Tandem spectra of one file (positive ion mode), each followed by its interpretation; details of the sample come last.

{"Title": 1, "PrecMz": 663.4558, "Charge": "1+", "ms2": [[495.2661, 100, "C30H40O4P+"], [551.3287, 69, "C34H48O4P+"], [439.2020, 12, "C26H32O4P+"], [607.3898, 7, "C38H56O4P+ loss of C4H8"], [279.8878, 4], [421.8935, 3], [96.9680, 3]]}
ID: [M+H]+ of C42H63O4P; probably Tris(2,4-di-tert-butylphenyl)phosphate, CC(C)(C)c1ccc(OP(=O)(Oc2ccc(C(C)(C)C)cc2C(C)(C)C)Oc2ccc(C(C)(C)C)cc2C(C)(C)C)c(C(C)(C)C)c1 or a near isomer. Likely class: Organic phosphoric acids and derivatives. tR 167 s.
Possible structures for C42H63O4P [M+H]+ (probability): Tris(2,4-di-tert-butylphenyl)phosphate, CC(C)(C)c1ccc(OP(=O)(Oc2ccc(C(C)(C)C)cc2C(C)(C)C)Oc2ccc(C(C)(C)C)cc2C(C)(C)C)c(C(C)(C)C)c1: 46%; tris(3,5-ditert-butylphenyl) phosphate, CC(C)(C)c1cc(OP(=O)(Oc2cc(C(C)(C)C)cc(C(C)(C)C)c2)Oc2cc(C(C)(C)C)cc(C(C)(C)C)c2)cc(C(C)(C)C)c1: 4%; none of these: 50%

{"Title": 2, "PrecMz": 290.2689, "Charge": "1+", "ms2": [[290.2693, 100, "C16H36NO3+ precursor"], [242.2472, 12, "C15H32NO+ loss of CH4O2"], [122.0818, 3, "C4H12NO3+"], [74.0600, 2, "C3H8NO+"], [252.7520, 2]]}
ID: Tentatively N,N-bis(2-hydroxyethyl)dodecan-1-amine oxide, CCCCCCCCCCCC[N+]([O-])(CCO)CCO or a related isomer (C16H35NO3, [M+H]+). Likely class: Organonitrogen compounds. tR 303 s.
Possible structures for C16H35NO3 [M+H]+ (probability): N,N-bis(2-hydroxyethyl)dodecan-1-amine oxide, CCCCCCCCCCCC[N+]([O-])(CCO)CCO: 60%; none of these: 40%

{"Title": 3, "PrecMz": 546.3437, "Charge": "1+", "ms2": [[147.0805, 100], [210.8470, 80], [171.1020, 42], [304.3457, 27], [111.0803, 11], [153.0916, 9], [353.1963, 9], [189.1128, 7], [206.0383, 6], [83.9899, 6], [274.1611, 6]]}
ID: By mass alone: 171.1020 C9H15O3+, 153.0916 C9H13O2+. tR 243 s.

{"Title": 4, "PrecMz": 291.2166, "Charge": "1+", "ms2": [[57.0338, 100, "C3H5O+"], [59.0494, 39, "C3H7O+"], [99.0804, 28, "C6H11O+"], [157.1226, 24, "C9H17O2+"], [115.0752, 21, "C6H11O2+"], [81.0701, 8, "C6H9+"], [117.0910, 6, "C6H13O2+"], [230.8280, 5], [124.0188, 4], [97.0652, 4, "C6H9O+"], [173.1325, 4, "C13H17+"], [109.0828, 4], [78.1025, 3]]}
ID: Tentatively C=CCOCC(C)OCC(C)OCC(C)OCC(C)O or a related isomer (C15H30O5, [M+H]+). tR 167 s.
Possible structures for C15H30O5 [M+H]+ (probability): C=CCOCC(C)OCC(C)OCC(C)OCC(C)O: 40%; 2-[2-[2-(2-prop-2-enoxypropoxy)propoxy]propoxy]propan-1-ol, C=CCOC(C)COC(C)COC(C)COC(C)CO: 18%; none of these: 42%

{"Title": 5, "PrecMz": 756.6002, "Charge": "1+", "ms2": [[276.2686, 100, "C19H34N+"], [259.2416, 20, "C19H31+"], [558.5289, 19], [304.3351, 19], [300.2902, 18, "C18H38NO2+"], [560.5380, 8, "C37H70NO2+"], [294.2799, 6, "C19H36NO+"], [396.3459, 6, "C24H46NO3+"], [389.2733, 5], [749.2556, 5], [121.1439, 5], [366.3357, 5, "C23H44NO2+"], [160.0132, 5], [278.8891, 4]]}
ID: C43H82NO9+; most likely C43H81NO9 as [M+H]+. No structure assigned. Likely class: Sphingolipids. tR 206 s.

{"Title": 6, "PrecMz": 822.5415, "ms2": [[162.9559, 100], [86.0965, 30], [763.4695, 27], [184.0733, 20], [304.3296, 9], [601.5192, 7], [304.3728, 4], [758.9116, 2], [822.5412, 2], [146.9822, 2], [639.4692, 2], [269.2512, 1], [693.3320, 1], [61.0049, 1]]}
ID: Mass differences fit C3H9N to 763.4695. By mass alone: 86.0965 C5H12N+. tR 294 s.

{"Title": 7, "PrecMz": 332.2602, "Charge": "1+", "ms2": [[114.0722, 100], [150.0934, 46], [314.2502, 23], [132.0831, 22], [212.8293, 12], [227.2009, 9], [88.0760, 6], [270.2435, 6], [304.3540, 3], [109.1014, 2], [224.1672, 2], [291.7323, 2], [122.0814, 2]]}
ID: Mass differences fit H2O to 314.2502. By mass alone: 88.0760 C4H10NO+. tR 225 s.

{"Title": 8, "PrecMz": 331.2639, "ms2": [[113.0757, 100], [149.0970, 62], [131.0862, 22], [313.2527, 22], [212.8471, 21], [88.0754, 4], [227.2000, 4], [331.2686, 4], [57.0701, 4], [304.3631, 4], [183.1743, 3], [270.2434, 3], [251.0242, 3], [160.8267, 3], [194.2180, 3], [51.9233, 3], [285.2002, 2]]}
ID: Mass differences fit H2O to 313.2527. By mass alone: 149.0970 C10H13O+, 131.0862 C10H11+. tR 213 s.

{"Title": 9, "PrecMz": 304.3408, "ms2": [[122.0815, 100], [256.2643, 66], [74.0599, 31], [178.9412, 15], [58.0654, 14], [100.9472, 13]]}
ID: By mass alone: 74.0599 C3H8NO+, 58.0654 C3H8N+. tR 297 s.

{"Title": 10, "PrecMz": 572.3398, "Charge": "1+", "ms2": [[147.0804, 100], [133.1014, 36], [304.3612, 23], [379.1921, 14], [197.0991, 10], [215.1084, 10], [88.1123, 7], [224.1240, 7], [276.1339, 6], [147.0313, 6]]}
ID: By mass alone: 133.1014 C10H13+, 88.1123 C5H14N+. tR 303 s.

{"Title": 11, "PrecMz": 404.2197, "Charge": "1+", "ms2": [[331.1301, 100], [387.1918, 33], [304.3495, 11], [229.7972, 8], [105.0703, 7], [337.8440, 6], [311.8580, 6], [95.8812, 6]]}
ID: Formula candidates: C21H30N3O5+ (58% of fragment height); C24H29F3NO+ (58% of fragment height). Mass differences fit NH3 to 387.1918. By mass alone: 105.0703 C8H9+. tR 166 s.

{"Title": 12, "PrecMz": 244.2272, "ms2": [[62.0602, 100, "C2H8NO+"], [227.2006, 20, "C14H27O2+ loss of NH3"], [244.2276, 12, "C14H30NO2+ precursor"], [107.9668, 6], [226.1805, 4]]}
ID: [M+H]+ of C14H29NO2; probably N-lauroylethanolamine, CCCCCCCCCCCC(=O)NCCO or a near isomer. tR 212 s.
Possible structures for C14H29NO2 [M+H]+ (probability): N-lauroylethanolamine, CCCCCCCCCCCC(=O)NCCO: 37%; none of these: 63%

{"Title": 13, "PrecMz": 298.2742, "Charge": "1+", "ms2": [[155.1431, 100, "C10H19O+"], [95.0856, 54, "C7H11+"], [83.0855, 48, "C6H11+"], [245.2264, 46, "C18H29+ loss of 2 H2O + NH3"], [97.1013, 44, "C7H13+"], [81.0698, 37, "C6H9+"], [281.2468, 33, "C18H33O2+ loss of NH3"], [263.2377, 33, "C18H31O+ loss of H2O + NH3"], [298.2747, 32, "C18H36NO2+ precursor"], [109.1016, 27, "C8H13+"], [253.2531, 24, "C17H33O+ loss of CH3NO"], [71.0858, 22, "C5H11+"], [270.2796, 22, "C17H36NO+ loss of CO"], [111.1173, 21, "C8H15+"], [141.1277, 20, "C9H17O+"], [57.0702, 18, "C4H9+"], [161.1333, 18, "C12H17+"], [123.1170, 12, "C9H15+"]]}
ID: The ion is C18H36NO2+. This scan alone may not settle the call. tR 277 s.

{"Title": 14, "PrecMz": 276.2321, "ms2": [[259.2059, 100, "C18H27O+ loss of NH3"], [276.2320, 69, "C18H30NO+ precursor"], [234.1860, 63, "C15H24NO+ loss of C3H6"], [161.1325, 54, "C12H17+"], [149.1329, 48, "C11H17+"], [175.1480, 46, "C13H19+"], [135.1165, 38, "C10H15+"], [241.1943, 35, "C18H25+ loss of H2O + NH3"], [121.1011, 29, "C9H13+"], [147.1165, 29, "C11H15+"], [107.0859, 17, "C8H11+"], [231.2102, 13, "C17H27+ loss of CH3NO"], [163.1480, 12, "C12H19+"], [217.1947, 12, "C16H25+ loss of C2H5NO"], [159.1171, 10, "C12H15+"], [133.1012, 10, "C10H13+"], [109.1008, 10, "C8H13+"], [119.0857, 10, "C9H11+"]]}
ID: A weak lead: FA 18:4 amide, C18H29NO, [M+H]+. tR 166 s.

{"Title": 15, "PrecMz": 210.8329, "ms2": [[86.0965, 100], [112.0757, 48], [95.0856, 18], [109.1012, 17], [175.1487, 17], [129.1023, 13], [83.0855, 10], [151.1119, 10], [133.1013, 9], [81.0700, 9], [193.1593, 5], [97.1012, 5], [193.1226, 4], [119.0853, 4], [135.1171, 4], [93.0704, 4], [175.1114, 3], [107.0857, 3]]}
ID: No confident match or formula. tR 167 s.

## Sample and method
Sample origin: Komagataella phaffii
Mass spectrometer: Q Exactive HF
Method: 2D HILIC-RP LC-MS/MS, positive mode, Q Exactive HF, data-dependent
Material: yeast cells lipid extract
Data set: Komagataella phaffii lipids 2D RP HILIC
Accession: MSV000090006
